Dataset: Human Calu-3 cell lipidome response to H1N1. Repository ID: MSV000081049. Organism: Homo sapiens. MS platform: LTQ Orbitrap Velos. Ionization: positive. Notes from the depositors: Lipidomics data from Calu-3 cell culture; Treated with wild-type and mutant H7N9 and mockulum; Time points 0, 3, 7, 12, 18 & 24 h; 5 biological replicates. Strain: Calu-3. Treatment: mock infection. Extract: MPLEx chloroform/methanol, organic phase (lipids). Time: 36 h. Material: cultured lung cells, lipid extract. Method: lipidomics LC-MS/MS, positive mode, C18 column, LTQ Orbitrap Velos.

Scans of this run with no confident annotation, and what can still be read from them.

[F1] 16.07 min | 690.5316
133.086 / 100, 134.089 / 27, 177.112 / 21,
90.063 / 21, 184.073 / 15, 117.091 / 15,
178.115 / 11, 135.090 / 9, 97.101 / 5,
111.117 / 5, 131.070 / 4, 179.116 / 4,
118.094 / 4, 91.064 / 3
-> Low-mass fragments fit 133.086 C6H13O3+, 117.091 C6H13O2+, 97.101 C7H13+. Possible markers: 133.086 (polyethylene glycol unit). Candidate ion formulas, none certain: C41H72NO7+ (62% of fragment height).

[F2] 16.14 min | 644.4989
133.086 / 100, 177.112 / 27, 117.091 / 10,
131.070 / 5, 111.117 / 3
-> [M+NH4]+ of C32H66O11; a weak lead is CCCCCCCCCCCCOCCOCCOCCOCCOCCOCCOCCOCCOCCOCCO or something close to it. Likely class: Organooxygen compounds. (p = 0.70).
Candidates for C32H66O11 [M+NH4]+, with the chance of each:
  CCCCCCCCCCCCOCCOCCOCCOCCOCCOCCOCCOCCOCCOCCO, p=70%
  something else, p=30%

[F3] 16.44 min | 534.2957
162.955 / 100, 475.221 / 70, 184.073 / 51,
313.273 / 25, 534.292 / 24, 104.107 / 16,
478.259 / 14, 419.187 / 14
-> Mass differences fit C3H9N to 475.221. Tentatively the lipid LPC 16:0 (C24H50NO7P, [M+K]+). (p = 0.61)

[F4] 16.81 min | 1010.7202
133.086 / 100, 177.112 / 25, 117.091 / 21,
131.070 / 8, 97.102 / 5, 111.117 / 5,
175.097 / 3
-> Low-mass fragments fit 133.086 C6H13O3+, 131.070 C6H11O3+, 117.091 C6H13O2+, 97.102 C7H13+. Possible markers: 133.086 (polyethylene glycol unit).

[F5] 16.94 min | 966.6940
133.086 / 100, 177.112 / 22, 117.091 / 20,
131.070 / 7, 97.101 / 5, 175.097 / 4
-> Ion C47H100NO18+, likely [M+NH4]+ of C47H96O18; structure open. (p = 0.77).
Candidates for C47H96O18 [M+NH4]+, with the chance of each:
  CCCCCCCCCCCCCOCCOCCOCCOCCOCCOCCOCCOCCOCCOCCOCCOCCOCCOCCOCCOCCOCCO, p=30%
  CC(C)CCCCCCCCCCOCCOCCOCCOCCOCCOCCOCCOCCOCCOCCOCCOCCOCCOCCOCCOCCOCCO, p=8%
  something else, p=62%

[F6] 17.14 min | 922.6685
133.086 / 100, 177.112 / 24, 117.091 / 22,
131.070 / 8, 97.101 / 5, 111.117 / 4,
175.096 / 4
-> Best ion formula, uncertain: C45H96NO17+. (p = 0.66).
Candidates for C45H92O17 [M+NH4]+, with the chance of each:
  CCCCCCCCCCCCCOCCOCCOCCOCCOCCOCCOCCOCCOCCOCCOCCOCCOCCOCCOCCOCCO, p=42%
  CC(C)CCCCCCCCCCOCCOCCOCCOCCOCCOCCOCCOCCOCCOCCOCCOCCOCCOCCOCCOCCO, p=6%
  something else, p=52%

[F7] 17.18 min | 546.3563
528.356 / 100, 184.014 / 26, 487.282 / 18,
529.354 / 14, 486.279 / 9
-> Mass differences fit C3H9N to 487.282. The ion is C28H53NO7P+. A better scan would help confirm this. Much of the strong signal is not assigned to this ion.

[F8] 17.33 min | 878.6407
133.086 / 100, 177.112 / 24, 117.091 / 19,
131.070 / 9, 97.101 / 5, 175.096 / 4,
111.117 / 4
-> Best ion formula, uncertain: C43H92NO16+. (p = 0.61).
Candidates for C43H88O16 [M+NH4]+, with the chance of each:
  CCCCCCCCCCCCCOCCOCCOCCOCCOCCOCCOCCOCCOCCOCCOCCOCCOCCOCCOCCO, p=32%
  something else, p=68%
